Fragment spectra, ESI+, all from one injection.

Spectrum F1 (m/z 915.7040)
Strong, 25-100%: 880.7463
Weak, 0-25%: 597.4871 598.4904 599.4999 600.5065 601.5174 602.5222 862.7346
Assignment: The ion is C57H96NaO7+. This ion alone may not settle the call. Some main peaks are unassigned, so the spectrum may be mixed. RT = 9.0 min

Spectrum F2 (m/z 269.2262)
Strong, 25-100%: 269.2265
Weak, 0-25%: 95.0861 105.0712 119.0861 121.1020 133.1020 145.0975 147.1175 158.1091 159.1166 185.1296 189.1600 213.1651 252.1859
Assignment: The ion is C20H29+. RT = 9.0 min

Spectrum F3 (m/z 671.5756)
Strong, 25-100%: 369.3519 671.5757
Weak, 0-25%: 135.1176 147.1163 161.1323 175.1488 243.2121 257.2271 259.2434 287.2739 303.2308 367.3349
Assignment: Probably CE 20:5, C47H74O2, as [M+H]+. Estimated probability 0.75. RT = 9.1 min.
Peak formulas, by exact mass: m/z 671.5757 C47H75O2+ precursor | m/z 369.3519 C27H45+ | m/z 367.3349 C27H43+ | m/z 303.2308 C20H31O2+ | m/z 161.1323 C12H17+

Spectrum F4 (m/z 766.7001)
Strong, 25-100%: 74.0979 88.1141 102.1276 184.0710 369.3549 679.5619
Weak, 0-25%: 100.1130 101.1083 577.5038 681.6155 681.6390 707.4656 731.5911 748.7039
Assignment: Small ions: 102.1276 C6H16N+, 101.1083 C5H13N2+, 100.1130 C6H14N+. RT = 9.2 min

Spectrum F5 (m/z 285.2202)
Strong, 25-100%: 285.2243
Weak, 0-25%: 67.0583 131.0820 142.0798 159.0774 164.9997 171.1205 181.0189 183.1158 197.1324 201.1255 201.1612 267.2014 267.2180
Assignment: Not annotated. RT = 9.2 min

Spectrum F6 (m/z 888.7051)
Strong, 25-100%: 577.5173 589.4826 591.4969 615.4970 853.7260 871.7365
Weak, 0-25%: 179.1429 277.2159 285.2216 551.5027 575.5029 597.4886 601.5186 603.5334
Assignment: The ion is C57H94NO6+. Likely class: Glycerolipids. Estimated probability 0.98. RT = 9.4 min.
Peak formulas, by exact mass: m/z 615.4970 C39H67O5+ | m/z 603.5334 C39H71O4+ | m/z 601.5186 C39H69O4+ | m/z 597.4886 C39H65O4+ | m/z 591.4969 C37H67O5+ | m/z 589.4826 C37H65O5+ | m/z 577.5173 C37H69O4+ | m/z 575.5029 C37H67O4+ | m/z 551.5027 C35H67O4+ | m/z 285.2216 C20H29O+ | m/z 277.2159 C18H29O2+ | m/z 179.1429 C12H19O+

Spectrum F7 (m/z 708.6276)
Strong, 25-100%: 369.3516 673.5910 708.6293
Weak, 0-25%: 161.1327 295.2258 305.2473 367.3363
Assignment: Tentatively CCCc1oc(CCCCCCCCCCC(=O)OC2CCC3(C)C(=CCC4C3CCC3(C)C(C(C)CCCC(C)C)CCC43)C2)c(C)c1C or a related isomer (C47H78O3, [M+NH4]+). Likely class: Steroids and steroid derivatives. Estimated probability 0.52. RT = 9.4 min.
Peak formulas, by exact mass: m/z 708.6293 C47H82NO3+ precursor | m/z 673.5910 C47H77O2+ (loss of H2O + NH3) | m/z 369.3516 C27H45+ | m/z 367.3363 C27H43+ | m/z 305.2473 C20H33O2+ | m/z 295.2258 C18H31O3+

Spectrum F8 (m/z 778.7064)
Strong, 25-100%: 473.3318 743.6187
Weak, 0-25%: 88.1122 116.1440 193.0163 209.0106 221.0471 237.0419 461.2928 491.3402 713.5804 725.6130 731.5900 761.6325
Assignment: Small ions: 116.1440 C7H18N+, 88.1122 C5H14N+. RT = 9.4 min

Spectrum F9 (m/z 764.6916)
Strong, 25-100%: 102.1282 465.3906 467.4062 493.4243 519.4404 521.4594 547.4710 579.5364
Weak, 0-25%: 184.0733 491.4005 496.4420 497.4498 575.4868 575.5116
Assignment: Small ions: 102.1282 C6H16N+. RT = 9.4 min

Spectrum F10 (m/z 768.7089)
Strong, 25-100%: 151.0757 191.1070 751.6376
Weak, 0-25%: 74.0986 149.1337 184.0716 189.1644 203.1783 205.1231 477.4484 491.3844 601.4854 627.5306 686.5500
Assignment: Small ions: 149.1337 C11H17+. RT = 9.4 min

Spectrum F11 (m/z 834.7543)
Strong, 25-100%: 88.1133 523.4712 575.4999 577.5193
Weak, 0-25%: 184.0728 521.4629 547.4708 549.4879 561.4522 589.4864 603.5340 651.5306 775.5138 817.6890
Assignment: Tentative composition C52H100NO6+. Likely class: Glycerolipids. A better scan would help confirm this. Estimated probability 0.89. RT = 9.6 min.
Peak formulas, by exact mass: m/z 603.5340 C39H71O4+ | m/z 577.5193 C37H69O4+ | m/z 549.4879 C35H65O4+ | m/z 547.4708 C35H63O4+ | m/z 523.4712 C33H63O4+ | m/z 184.0728 C9H12O4+•

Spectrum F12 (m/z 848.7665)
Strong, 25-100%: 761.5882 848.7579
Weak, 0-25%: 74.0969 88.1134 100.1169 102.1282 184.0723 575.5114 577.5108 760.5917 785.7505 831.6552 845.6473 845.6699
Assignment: Small ions: 102.1282 C6H16N+, 74.0969 C4H12N+. RT = 9.6 min

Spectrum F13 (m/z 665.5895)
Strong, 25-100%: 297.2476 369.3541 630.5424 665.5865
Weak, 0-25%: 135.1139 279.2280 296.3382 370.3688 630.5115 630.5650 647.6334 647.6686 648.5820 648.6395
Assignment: Tentative composition C45H77O3+. This ion alone may not settle the call. Estimated probability 0.67. RT = 9.6 min.
Peak formulas, by exact mass: m/z 665.5865 C45H77O3+ precursor | m/z 369.3541 C27H45+

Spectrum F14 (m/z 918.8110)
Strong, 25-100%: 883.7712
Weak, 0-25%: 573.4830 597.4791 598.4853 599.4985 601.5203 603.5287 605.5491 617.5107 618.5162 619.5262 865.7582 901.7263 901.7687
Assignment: Tentative composition C57H108NO7+. RT = 9.6 min.
Peak formulas, by exact mass: m/z 883.7712 C57H103O6+ (loss of H2O + NH3) | m/z 619.5262 C39H71O5+ | m/z 617.5107 C39H69O5+ | m/z 605.5491 C39H73O4+ | m/z 601.5203 C39H69O4+

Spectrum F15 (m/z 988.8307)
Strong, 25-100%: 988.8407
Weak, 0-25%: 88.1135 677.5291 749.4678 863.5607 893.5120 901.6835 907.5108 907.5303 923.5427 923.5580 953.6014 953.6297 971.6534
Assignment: Tentative composition C64H110NO6+. RT = 9.8 min

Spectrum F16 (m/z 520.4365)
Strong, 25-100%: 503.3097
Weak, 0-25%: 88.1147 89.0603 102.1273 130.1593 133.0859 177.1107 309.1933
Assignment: Small ions: 130.1593 C8H20N+, 102.1273 C6H16N+, 89.0603 C4H9O2+. RT = 9.9 min

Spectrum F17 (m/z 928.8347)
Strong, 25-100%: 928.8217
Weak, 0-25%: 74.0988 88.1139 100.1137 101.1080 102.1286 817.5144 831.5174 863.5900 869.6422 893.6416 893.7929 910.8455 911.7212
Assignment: The ion is C59H110NO6+. Likely class: Glycerolipids. A better scan would help confirm this. Estimated probability 0.92. RT = 10.0 min

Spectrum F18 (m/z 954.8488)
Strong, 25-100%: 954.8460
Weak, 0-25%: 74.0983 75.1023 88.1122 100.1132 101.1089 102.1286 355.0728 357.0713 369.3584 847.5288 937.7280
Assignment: Tentative composition C61H112NO6+. Estimated probability 0.55. RT = 10.0 min

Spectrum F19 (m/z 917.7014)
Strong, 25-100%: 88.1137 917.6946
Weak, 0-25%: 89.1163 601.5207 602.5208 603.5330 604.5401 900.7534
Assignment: The ion is C57H98KO6+. This ion alone may not settle the call. RT = 10.1 min

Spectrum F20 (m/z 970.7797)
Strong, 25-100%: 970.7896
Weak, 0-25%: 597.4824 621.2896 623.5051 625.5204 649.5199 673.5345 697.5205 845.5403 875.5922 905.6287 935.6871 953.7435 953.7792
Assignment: Tentative composition C63H104NO6+. Estimated probability 0.59. RT = 10.1 min.
Peak formulas, by exact mass: m/z 970.7896 C63H104NO6+ precursor | m/z 953.7792 C63H103NO5+• | m/z 697.5205 C47H69O4+ | m/z 649.5199 C43H69O4+ | m/z 625.5204 C41H69O4+ | m/z 623.5051 C41H67O4+

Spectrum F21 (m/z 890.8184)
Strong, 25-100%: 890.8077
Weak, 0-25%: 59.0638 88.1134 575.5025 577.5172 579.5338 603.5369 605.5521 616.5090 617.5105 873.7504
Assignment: The ion is C56H108NO6+. Likely class: Glycerolipids. Estimated probability 0.98. RT = 10.1 min.
Peak formulas, by exact mass: m/z 890.8077 C56H108NO6+ precursor | m/z 605.5521 C39H73O4+ | m/z 603.5369 C39H71O4+ | m/z 579.5338 C37H71O4+ | m/z 577.5172 C37H69O4+ | m/z 575.5025 C37H67O4+

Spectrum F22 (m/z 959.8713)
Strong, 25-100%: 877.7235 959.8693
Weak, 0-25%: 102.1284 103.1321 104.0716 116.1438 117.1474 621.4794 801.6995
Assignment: Small ions: 116.1438 C7H18N+, 102.1284 C6H16N+. RT = 10.2 min

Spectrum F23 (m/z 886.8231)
Strong, 25-100%: 587.5021 589.5172 599.5024 601.5180 869.7573
Weak, 0-25%: 263.2376 563.5031 575.5010 591.5331 603.5339 613.5186 615.5300 627.5327 851.7454
Assignment: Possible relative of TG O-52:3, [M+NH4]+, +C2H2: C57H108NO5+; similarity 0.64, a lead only. RT = 10.3 min

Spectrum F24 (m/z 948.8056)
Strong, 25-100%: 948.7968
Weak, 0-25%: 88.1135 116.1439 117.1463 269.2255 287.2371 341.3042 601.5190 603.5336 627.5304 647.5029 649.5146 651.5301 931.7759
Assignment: The ion is C61H106NO6+. Likely class: Glycerolipids. Estimated probability 1.00. RT = 10.3 min.
Peak formulas, by exact mass: m/z 948.7968 C61H106NO6+ precursor | m/z 931.7759 C61H103O6+ (loss of NH3) | m/z 647.5029 C43H67O4+ | m/z 603.5336 C39H71O4+ | m/z 601.5190 C39H69O4+ | m/z 341.3042 C21H41O3+ | m/z 287.2371 C20H31O+ | m/z 269.2255 C20H29+

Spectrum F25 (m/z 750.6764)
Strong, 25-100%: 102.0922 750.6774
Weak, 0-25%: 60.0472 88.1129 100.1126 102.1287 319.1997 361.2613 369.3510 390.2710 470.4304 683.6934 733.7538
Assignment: Small ions: 102.1287 C6H16N+, 102.0922 C5H12NO+, 100.1126 C6H14N+, 88.1129 C5H14N+. RT = 10.7 min

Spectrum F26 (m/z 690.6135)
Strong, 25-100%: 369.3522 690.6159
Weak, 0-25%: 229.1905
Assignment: Tentative composition C47H80NO2+. Estimated probability 0.83. RT = 11.2 min.
Peak formulas, by exact mass: m/z 690.6159 C47H80NO2+ precursor | m/z 369.3522 C27H45+

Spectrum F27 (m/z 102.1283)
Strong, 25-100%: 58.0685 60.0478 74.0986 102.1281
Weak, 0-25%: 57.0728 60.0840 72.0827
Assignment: Tentative composition C6H16N+. Some main peaks are unassigned, so the spectrum may be mixed. RT = 11.2 min

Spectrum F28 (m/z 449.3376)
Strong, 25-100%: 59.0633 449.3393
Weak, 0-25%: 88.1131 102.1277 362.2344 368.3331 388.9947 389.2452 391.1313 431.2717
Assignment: Small ions: 102.1277 C6H16N+, 88.1131 C5H14N+. RT = 11.2 min

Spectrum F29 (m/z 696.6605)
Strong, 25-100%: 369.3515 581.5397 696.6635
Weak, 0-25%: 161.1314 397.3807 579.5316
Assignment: Tentatively the lipid CE 20:1 (C47H82O2, [M+NH4]+). Estimated probability 0.93. RT = 11.2 min.
Peak formulas, by exact mass: m/z 696.6635 C47H86NO2+ precursor | m/z 369.3515 C27H45+

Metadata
Run type: pooled QC
Method: positive mode
Data set: Metabolomics Workbench ST000674 - GNPS - Bmal1-ethanol based diet and liver injury
Accession: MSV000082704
